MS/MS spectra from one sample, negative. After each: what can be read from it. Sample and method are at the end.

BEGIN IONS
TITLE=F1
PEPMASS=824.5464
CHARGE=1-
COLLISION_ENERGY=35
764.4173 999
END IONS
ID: Best ion formula, uncertain: C45H79NO10P-. A better scan would help confirm this. Much of the strong signal is not assigned to this ion. It comes off at 90.2 min.

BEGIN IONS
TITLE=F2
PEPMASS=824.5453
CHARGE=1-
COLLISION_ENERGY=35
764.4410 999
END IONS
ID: Best ion formula, uncertain: C45H79NO10P-. Much of the strong signal is not assigned to this ion. It comes off at 90.3 min.

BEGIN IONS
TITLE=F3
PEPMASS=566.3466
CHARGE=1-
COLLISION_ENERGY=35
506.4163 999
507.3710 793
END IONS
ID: Best ion formula, uncertain: C27H53NO9P-. A better scan would help confirm this. Much of the strong signal is not assigned to this ion. It comes off at 90.0 min.

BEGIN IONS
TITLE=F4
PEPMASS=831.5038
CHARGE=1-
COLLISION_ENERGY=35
241.0592 165
255.2836 529
277.3053 239
297.1153 195
391.2195 572
413.2816 84 C23H42O4P-
553.3890 999 C28H58O8P-
571.4100 311
575.3229 273 C25H52O12P-
770.5118 435 C42H75O10P-•
771.5828 272
END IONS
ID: A weak lead: PI 34:3, C43H77O13P, [M-H]-. A better scan would help confirm this. It comes off at 90.4 min.

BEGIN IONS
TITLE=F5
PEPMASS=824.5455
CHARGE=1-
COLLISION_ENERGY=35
764.8557 359
765.5112 999 C43H74O9P- (loss of C2H5NO)
END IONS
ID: A weak lead: PE 38:5, C43H76NO8P, [M+CH3COO]-. A better scan would help confirm this. It comes off at 89.7 min.

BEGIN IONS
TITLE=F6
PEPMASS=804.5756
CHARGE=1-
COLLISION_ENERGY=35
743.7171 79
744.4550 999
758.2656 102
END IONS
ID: Best ion formula, uncertain: C43H83NO10P-. Much of the strong signal is not assigned to this ion. It comes off at 89.7 min.

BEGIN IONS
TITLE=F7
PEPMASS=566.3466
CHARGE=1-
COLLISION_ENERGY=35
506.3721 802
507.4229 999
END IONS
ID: Best ion formula, uncertain: C27H53NO9P-. Much of the strong signal is not assigned to this ion. It comes off at 89.8 min.

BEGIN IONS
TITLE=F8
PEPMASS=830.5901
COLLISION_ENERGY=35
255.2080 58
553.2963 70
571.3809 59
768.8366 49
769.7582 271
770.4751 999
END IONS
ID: Best ion formula, uncertain: C45H85NO10P-. Much of the strong signal is not assigned to this ion. It comes off at 90.5 min.

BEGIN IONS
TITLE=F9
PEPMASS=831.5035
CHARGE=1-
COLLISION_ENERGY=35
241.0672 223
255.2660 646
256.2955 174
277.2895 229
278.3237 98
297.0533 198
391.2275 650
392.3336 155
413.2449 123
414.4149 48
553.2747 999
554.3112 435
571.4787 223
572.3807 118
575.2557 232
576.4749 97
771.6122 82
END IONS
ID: Best ion formula, uncertain: C43H76O13P-. It comes off at 90.5 min.

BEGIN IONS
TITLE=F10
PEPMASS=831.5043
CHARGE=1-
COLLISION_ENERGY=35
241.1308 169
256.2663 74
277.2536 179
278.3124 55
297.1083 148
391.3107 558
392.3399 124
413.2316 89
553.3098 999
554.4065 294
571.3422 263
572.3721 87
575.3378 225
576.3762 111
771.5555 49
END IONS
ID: Best ion formula, uncertain: C43H76O13P-. A better scan would help confirm this. It comes off at 90.5 min.

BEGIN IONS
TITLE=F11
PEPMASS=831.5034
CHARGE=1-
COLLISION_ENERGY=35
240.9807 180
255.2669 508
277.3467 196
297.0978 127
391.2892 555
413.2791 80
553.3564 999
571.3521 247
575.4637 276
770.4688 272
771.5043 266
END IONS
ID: Best ion formula, uncertain: C43H76O13P-. A better scan would help confirm this. It comes off at 90.3 min.

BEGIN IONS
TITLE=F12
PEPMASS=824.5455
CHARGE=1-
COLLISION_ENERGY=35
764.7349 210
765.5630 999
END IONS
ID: Best ion formula, uncertain: C45H79NO10P-. Much of the strong signal is not assigned to this ion. It comes off at 90.1 min.

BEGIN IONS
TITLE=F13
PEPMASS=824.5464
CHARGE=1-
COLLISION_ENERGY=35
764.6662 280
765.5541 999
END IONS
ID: Best ion formula, uncertain: C45H79NO10P-. A better scan would help confirm this. It comes off at 90.2 min.

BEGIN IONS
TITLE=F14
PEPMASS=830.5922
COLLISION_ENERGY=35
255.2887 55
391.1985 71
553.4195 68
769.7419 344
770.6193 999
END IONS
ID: Best ion formula, uncertain: C45H85NO10P-. A better scan would help confirm this. It comes off at 90.5 min.

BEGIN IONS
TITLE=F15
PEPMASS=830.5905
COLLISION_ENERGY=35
553.3484 78
769.5839 334
770.5374 999 C42H77NO9P- (loss of C3H8O)
END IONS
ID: A weak lead: PC 36:2, C44H84NO8P, [M+HCOO]-. A better scan would help confirm this. It comes off at 90.0 min.

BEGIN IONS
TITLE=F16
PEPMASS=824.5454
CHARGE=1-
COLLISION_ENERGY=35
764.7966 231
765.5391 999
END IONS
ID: Best ion formula, uncertain: C45H79NO10P-. A better scan would help confirm this. It comes off at 89.6 min.

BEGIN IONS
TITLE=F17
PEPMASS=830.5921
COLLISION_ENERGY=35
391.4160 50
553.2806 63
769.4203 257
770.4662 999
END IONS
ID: Best ion formula, uncertain: C45H85NO10P-. Much of the strong signal is not assigned to this ion. It comes off at 89.9 min.

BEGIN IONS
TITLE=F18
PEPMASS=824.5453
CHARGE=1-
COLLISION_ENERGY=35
764.6741 204
765.5060 999 C43H74O9P- (loss of C2H5NO)
END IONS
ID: A weak lead: PE 38:5, C43H76NO8P, [M+CH3COO]-. A better scan would help confirm this. It comes off at 90.3 min.

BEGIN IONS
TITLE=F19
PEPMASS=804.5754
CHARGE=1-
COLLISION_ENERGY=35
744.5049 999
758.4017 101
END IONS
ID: Best ion formula, uncertain: C43H83NO10P-. Much of the strong signal is not assigned to this ion. It comes off at 89.6 min.

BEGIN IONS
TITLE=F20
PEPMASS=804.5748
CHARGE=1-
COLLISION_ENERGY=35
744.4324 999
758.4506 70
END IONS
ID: Best ion formula, uncertain: C43H83NO10P-. Much of the strong signal is not assigned to this ion. It comes off at 90.1 min.

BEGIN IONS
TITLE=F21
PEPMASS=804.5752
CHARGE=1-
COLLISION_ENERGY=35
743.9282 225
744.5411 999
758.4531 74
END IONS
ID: Best ion formula, uncertain: C43H83NO10P-. Much of the strong signal is not assigned to this ion. It comes off at 90.3 min.

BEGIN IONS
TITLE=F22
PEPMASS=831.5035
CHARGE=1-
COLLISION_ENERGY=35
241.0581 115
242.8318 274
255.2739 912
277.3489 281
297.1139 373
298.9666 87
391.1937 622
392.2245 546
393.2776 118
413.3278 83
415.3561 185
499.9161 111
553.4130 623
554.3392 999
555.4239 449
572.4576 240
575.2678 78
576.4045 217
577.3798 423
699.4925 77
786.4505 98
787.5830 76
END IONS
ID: Best ion formula, uncertain: C43H76O13P-. A better scan would help confirm this. It comes off at 90.5 min.

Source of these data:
Listed for the study as a whole: Petroselinum crispum, blank sample
Instrument: LTQ-FT (Thermo Fisher Scientific)
Sample metadata: tissue: shoot; treatment: greenhouse grown, 34S labeled; cultivar: Paramount; organism: Petroselinum crispum
Dataset: LC-MS analysis of parsley
Repository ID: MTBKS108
